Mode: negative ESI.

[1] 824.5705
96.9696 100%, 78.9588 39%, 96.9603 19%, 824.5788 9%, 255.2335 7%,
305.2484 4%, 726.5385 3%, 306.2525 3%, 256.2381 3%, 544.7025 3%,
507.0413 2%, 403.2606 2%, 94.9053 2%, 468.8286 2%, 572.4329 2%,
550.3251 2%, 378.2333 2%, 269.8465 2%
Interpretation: Ion C42H83NO12P-, likely [M-H]- of C42H84NO12P; structure open.
Peak assignments: 78.9588 = O3P-; 96.9696 = H2O4P-; 255.2335 = C16H31O2-

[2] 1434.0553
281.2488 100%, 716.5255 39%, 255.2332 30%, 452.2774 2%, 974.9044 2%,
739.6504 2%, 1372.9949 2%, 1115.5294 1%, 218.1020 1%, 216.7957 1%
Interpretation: Tentative composition C78H151N2O16P2-. Likely class: Glycerophospholipids. Another ion of the same compound would help confirm this.
Peak assignments: 255.2332 = C16H31O2-; 281.2488 = C18H33O2-

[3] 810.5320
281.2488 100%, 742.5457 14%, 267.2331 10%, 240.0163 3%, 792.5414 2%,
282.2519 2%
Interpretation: Ion C44H77NO10P-, likely [M+HCOO]- of C43H76NO8P; structure open. Likely class: Glycerophospholipids.
Peak assignments: 267.2331 = C17H31O2-; 281.2488 = C18H33O2-

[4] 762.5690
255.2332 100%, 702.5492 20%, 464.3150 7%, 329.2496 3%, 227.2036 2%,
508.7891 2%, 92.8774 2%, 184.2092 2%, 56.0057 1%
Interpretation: Ion C41H81NO9P-, likely [M+HCOO]- of C40H80NO7P; structure open.
Peak assignments: 255.2332 = C16H31O2-; 464.3150 = C23H47NO6P-

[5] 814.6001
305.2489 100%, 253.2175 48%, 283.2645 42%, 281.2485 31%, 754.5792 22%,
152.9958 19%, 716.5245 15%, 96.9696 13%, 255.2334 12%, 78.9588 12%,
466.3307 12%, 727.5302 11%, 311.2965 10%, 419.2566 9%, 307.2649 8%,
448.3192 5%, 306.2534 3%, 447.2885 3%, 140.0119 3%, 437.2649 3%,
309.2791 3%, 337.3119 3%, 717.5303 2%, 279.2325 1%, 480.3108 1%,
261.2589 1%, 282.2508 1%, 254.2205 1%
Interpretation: Tentative composition C45H85NO9P-. Likely class: Glycerophospholipids.
Peak assignments: 78.9588 = O3P-; 96.9696 = H2O4P-; 152.9958 = C3H6O5P-; 253.2175 = C16H29O2-; 255.2334 = C16H31O2-; 281.2485 = C18H33O2-; 283.2645 = C18H35O2-; 305.2489 = C20H33O2-; 307.2649 = C20H35O2-; 311.2965 = C20H39O2-; 419.2566 = C21H40O6P-; 448.3192 = C23H47NO5P-; 466.3307 = C23H49NO6P-; 716.5245 = C39H75NO8P-; 727.5302 = C41H76O8P-

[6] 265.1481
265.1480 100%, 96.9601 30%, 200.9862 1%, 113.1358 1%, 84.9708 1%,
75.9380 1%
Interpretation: Tentative composition C12H25O4S-.
Chance of each structure for C12H26O4S [M-H]-: 0.30 Dodecyl sulfate, CCCCCCCCCCCCOS(=O)(=O)O; 0.70 other
Peak assignments: 96.9601 = HO4S-; 265.1480 = C12H25O4S- (precursor)

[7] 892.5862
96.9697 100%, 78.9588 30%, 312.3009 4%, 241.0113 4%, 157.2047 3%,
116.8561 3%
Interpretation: Tentative composition C47H88ClNO10P-. Another ion of the same compound would help confirm this.

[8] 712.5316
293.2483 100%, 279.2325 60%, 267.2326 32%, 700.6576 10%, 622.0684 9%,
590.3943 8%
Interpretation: Tentative composition C40H75NO7P-.
Peak assignments: 267.2326 = C17H31O2-; 279.2325 = C18H31O2-; 293.2483 = C19H33O2-

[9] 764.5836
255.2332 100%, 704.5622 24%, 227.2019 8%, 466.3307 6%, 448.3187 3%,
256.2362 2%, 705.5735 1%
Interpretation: Ion C41H83NO9P-, likely [M+HCOO]- of C40H82NO7P; structure open. Likely class: Glycerophospholipids.
Peak assignments: 227.2019 = C14H27O2-; 255.2332 = C16H31O2-; 466.3307 = C23H49NO6P-; 704.5622 = C39H79NO7P-

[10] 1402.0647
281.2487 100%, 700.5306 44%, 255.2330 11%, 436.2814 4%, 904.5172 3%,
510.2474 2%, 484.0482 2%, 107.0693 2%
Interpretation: Tentative composition C78H151N2O14P2-. Another ion of the same compound would help confirm this.
Peak assignments: 255.2330 = C16H31O2-; 281.2487 = C18H33O2-

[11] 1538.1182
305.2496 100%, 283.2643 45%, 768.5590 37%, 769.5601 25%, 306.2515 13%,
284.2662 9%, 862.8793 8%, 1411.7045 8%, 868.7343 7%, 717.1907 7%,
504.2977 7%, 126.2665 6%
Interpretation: Likely the lipid PE 38:3 (C43H80NO8P, [2M-H]-). Another ion of the same compound would help confirm this.
Peak assignments: 283.2643 = C18H35O2-; 305.2496 = C20H33O2-; 504.2977 = C28H42NO7-

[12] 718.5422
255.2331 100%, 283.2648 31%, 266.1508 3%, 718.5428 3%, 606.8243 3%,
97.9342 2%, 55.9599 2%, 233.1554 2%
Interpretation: Tentatively CCCCCCCCCCCCCCCC(=O)OCC(COP(=O)(O)OCCCCN)OC(=O)CCCCCCCCCCCCCCC or a related isomer (C39H78NO8P, [M-H]-). Likely class: Glycerophospholipids.
Peak assignments: 255.2331 = C16H31O2-; 283.2648 = C18H35O2-; 718.5428 = C39H77NO8P- (precursor)

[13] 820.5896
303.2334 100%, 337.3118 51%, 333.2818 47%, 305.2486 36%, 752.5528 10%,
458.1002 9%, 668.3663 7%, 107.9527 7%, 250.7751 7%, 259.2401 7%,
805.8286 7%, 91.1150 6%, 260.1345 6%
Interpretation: Ion C47H83NO8P-, likely [M-H]- of C47H84NO8P; structure open. Likely class: Glycerophospholipids.
Peak assignments: 303.2334 = C20H31O2-; 305.2486 = C20H33O2-; 337.3118 = C22H41O2-

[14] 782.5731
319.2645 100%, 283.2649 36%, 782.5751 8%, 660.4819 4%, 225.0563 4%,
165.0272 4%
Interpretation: Likely the lipid PC O-36:4;O (C44H82NO8P, [M-H]-).
Peak assignments: 225.0563 = C14H9O3-; 283.2649 = C18H35O2-; 319.2645 = C21H35O2-; 782.5751 = C44H81NO8P- (precursor)

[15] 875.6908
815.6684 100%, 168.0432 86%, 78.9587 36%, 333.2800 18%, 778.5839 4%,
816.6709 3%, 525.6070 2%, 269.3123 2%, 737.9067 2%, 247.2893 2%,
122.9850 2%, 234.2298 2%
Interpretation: Tentative composition C48H96N2O9P-. Likely class: Sphingolipids.
Peak assignments: 78.9587 = O3P-; 168.0432 = C4H11NO4P-; 333.2800 = C22H37O2-

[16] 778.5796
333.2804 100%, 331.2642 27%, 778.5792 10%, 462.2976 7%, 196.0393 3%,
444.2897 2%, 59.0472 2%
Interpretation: Tentative composition C45H81NO7P-.
Peak assignments: 331.2642 = C22H35O2-; 333.2804 = C22H37O2-; 778.5792 = C45H81NO7P- (precursor)

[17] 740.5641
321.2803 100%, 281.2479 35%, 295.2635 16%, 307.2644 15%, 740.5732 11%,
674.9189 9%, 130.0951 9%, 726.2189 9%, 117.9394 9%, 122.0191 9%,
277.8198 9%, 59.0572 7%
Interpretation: Ion C42H79NO7P-, likely [M-H]- of C42H80NO7P; structure open.
Peak assignments: 281.2479 = C18H33O2-; 295.2635 = C19H35O2-; 307.2644 = C20H35O2-; 321.2803 = C21H37O2-

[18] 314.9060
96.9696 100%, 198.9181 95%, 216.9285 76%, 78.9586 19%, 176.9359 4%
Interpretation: Likely inorganic or metal-containing ion.

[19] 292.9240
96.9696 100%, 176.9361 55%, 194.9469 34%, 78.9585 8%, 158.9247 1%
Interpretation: Likely inorganic or metal-containing ion.

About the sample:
Organism: Homo sapiens
Instrument: Thermo Q Exactive Orbitrap
Run details: strain: LNCaP AI; method: negative polarity, reversed-phase C18; material: LNCaP AI cells; extract: butanol-methanol (1:1); chromatography: Reversed phase; Acquity CSH C18 (100 x 2.1mm, 1.7um)
Project: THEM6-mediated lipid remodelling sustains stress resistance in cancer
